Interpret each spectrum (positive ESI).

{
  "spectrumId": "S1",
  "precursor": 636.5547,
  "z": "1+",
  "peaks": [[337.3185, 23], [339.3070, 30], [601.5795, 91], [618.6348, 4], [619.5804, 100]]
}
Likely inorganic or metal-containing ion. (p = 0.80). Observed at 22.7 min.

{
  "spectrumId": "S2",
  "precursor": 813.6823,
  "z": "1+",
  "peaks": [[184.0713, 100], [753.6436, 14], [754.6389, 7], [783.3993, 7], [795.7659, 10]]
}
Ion formula C47H94N2O6P+; adduct and structure open. A better scan would help confirm this. Observed at 22.7 min.

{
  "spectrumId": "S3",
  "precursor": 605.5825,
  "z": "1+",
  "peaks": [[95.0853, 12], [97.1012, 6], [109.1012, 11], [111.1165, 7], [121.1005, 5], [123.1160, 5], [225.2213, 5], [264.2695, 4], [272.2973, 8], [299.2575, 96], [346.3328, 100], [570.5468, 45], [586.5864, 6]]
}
Likely inorganic or metal-containing ion. A better scan would help confirm this. (p = 0.78). Observed at 22.7 min.

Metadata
Acquired on: LTQ Velos ETD
Preparation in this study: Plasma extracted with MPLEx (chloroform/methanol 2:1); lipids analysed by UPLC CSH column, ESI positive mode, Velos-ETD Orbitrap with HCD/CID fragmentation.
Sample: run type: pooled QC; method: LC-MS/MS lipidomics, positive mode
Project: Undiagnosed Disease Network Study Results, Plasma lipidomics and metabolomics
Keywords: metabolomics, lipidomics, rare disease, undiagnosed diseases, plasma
